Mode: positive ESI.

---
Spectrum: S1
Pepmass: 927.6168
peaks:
- [121.104, 95]
- [137.063, 87]
- [159.160, 89]
- [173.027, 152]
- [292.300, 164, "C20H38N+"]
- [347.206, 124]
- [447.331, 87]
- [464.311, 999, "C23H47NO6P+"]
- [465.313, 281]
- [508.326, 93]
- [596.973, 111]
- [628.227, 102]
- [923.007, 559]
- [924.017, 204]
Assignment: Ion formula probably C46H93N2O12P2+. Another ion of the same compound would help confirm this. Estimated probability 0.81. It comes off at 7.1 min.

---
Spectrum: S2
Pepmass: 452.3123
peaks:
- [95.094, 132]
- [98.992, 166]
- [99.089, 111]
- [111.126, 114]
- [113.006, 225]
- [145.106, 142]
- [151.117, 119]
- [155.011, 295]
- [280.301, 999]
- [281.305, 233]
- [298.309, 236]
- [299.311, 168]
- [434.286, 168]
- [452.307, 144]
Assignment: Ion formula probably C22H47NO6P+. It comes off at 7.3 min.

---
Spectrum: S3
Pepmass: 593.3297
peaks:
- [124.077, 60]
- [149.079, 52]
- [180.105, 348]
- [181.111, 95]
- [219.134, 49, "C9H19N2O4+"]
- [257.246, 61]
- [298.175, 60, "C14H24N3O4+"]
- [301.155, 999, "C17H21N2O3+"]
- [302.159, 147]
- [303.164, 75]
- [305.190, 58, "C22H25O+"]
- [430.343, 65]
- [510.296, 49, "C29H40N3O5+ (C4H5NO lost)"]
- [520.132, 56]
Assignment: Ion formula probably C33H45N4O6+. This scan alone may not settle the call. Estimated probability 0.79. It comes off at 7.4 min.
Possible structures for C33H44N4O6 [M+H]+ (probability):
  Urobilinogen, CCC1=C(C)C(Cc2[nH]c(Cc3[nH]c(CC4NC(=O)C(C)=C4CC)c(C)c3CCC(=O)O)c(CCC(=O)O)c2C)NC1=O (0.24)
  CCC1=C(C)C(Cc2[nH]c(Cc3[nH]c(C=C4NC(=O)C(C)C4CC)c(C)c3CCC(O)O)c(CCC(=O)O)c2C)=NC1=O (0.03)
  CCC1=C(C)C(Cc2[nH]c(Cc3[nH]c(C=C4NC(O)C(C)C4CC)c(C)c3CCC(=O)O)c(CCC(=O)O)c2C)=NC1=O (0.03)
  none of these (0.70)

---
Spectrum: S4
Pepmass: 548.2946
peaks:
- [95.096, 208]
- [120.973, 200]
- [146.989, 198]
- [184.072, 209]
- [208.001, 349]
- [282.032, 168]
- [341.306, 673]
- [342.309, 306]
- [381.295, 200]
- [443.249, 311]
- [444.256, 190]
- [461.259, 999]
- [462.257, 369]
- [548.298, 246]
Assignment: Composition C24H48NNaO9P+; not identified further. It comes off at 7.4 min.

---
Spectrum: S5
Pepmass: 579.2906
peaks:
- [104.120, 68]
- [140.072, 131]
- [142.949, 74]
- [175.838, 73]
- [188.114, 82]
- [211.098, 74]
- [301.140, 999, "C16H22NaO4+"]
- [302.146, 104]
- [302.177, 76]
- [312.179, 89]
- [315.182, 84, "C16H27O6+"]
- [369.147, 84]
- [401.193, 66, "C21H30NaO6+"]
- [466.224, 67]
Assignment: Ion formula probably C32H44NaO8+. This scan alone may not settle the call. Estimated probability 0.80. It comes off at 7.5 min.

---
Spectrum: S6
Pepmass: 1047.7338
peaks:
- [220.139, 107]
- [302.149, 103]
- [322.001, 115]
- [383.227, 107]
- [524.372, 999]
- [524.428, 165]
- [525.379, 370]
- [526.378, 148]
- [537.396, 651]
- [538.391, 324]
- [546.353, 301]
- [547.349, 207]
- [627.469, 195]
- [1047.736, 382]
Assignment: Composition C52H109N2O14P2+; not identified further. This scan alone may not settle the call. Some main peaks are unassigned, so the spectrum may be mixed. It comes off at 7.5 min.

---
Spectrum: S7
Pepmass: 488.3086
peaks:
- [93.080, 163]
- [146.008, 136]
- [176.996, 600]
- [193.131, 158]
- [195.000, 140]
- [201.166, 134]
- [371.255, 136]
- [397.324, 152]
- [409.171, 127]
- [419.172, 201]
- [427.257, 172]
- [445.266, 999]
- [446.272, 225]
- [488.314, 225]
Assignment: Composition C23H48NNaO6P+; not identified further. This scan alone may not settle the call. It comes off at 7.6 min.

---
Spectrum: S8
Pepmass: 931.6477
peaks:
- [147.122, 116]
- [274.951, 119, "C8H5O7P2+"]
- [294.320, 155]
- [313.318, 130]
- [323.261, 112]
- [419.277, 121]
- [448.321, 135]
- [466.326, 999]
- [466.426, 110, "C29H56NO3+"]
- [467.331, 181]
- [471.311, 110]
- [510.295, 132]
- [511.288, 157]
- [537.402, 350]
Assignment: Ion formula probably C46H97N2O12P2+. This scan alone may not settle the call. Estimated probability 0.79. It comes off at 7.7 min.

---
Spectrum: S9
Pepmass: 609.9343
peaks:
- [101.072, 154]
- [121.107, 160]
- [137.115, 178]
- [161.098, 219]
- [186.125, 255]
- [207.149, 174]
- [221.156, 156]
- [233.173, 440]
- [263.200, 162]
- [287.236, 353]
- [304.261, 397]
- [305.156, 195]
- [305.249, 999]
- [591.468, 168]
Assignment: Low-mass fragments fit 101.072 C4H9N2O+. No formula scored well. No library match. It comes off at 8.6 min.

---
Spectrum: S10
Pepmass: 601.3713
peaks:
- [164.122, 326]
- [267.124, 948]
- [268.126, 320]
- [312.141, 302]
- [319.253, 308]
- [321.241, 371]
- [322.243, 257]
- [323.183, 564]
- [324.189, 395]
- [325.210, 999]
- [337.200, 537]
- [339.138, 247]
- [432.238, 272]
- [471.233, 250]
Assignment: Ion formula probably C35H53O8+. This scan alone may not settle the call. Some main peaks are unassigned, so the spectrum may be mixed. It comes off at 8.6 min.

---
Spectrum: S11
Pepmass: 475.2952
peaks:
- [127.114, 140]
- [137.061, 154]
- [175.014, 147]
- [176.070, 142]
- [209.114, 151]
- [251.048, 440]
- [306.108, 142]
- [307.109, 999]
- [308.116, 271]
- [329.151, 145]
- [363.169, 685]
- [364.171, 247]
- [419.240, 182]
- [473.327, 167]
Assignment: Ion formula probably C28H44O4P+. This scan alone may not settle the call. Some main peaks are unassigned, so the spectrum may be mixed. It comes off at 8.7 min.

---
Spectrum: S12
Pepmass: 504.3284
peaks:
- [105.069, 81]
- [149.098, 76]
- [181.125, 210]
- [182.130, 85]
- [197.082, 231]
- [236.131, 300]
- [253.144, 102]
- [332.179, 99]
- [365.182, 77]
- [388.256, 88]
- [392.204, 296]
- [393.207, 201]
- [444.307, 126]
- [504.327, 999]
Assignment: Ion formula probably C27H47NNaO6+. This scan alone may not settle the call. It comes off at 8.8 min.

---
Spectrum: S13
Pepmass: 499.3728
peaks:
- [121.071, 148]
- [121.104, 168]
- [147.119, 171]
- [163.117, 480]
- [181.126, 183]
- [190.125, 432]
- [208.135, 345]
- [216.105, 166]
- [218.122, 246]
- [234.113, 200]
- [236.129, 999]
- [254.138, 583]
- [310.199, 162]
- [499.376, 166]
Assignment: Ion formula probably C27H51N2O6+. Another ion of the same compound would help confirm this. Some main peaks are unassigned, so the spectrum may be mixed. It comes off at 8.9 min.

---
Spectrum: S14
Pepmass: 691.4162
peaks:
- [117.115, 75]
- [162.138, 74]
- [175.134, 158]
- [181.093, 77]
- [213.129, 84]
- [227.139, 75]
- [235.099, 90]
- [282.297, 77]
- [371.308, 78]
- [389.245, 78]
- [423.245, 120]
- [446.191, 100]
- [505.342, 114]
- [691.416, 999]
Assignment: Composition C40H60NaO8+; not identified further. Another ion of the same compound would help confirm this. It comes off at 9.4 min.

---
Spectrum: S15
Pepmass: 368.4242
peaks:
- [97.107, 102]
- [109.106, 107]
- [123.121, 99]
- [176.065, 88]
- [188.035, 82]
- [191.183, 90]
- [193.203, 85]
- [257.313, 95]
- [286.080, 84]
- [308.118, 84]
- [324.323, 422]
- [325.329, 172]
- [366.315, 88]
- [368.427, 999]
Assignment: Ion formula probably C25H54N+. This scan alone may not settle the call. It comes off at 9.4 min.

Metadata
Organism: Mus musculus
Instrument: maXis
Preparation in this study: Tissue and swab extracts in ethanol-water (9:1) or methanol-water (1:1) with sulfa drug internal standards; reverse phase C18 LC-MS, ESI positive, maXis impact HD QTOF.
Genotype: specific pathogen free
Health: healthy
Extract: methanol-water (1:1)
Sex: female
Method: extraction methanol-water (1:1); C18 positive ESI
Data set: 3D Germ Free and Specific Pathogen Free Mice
Tags: mouse
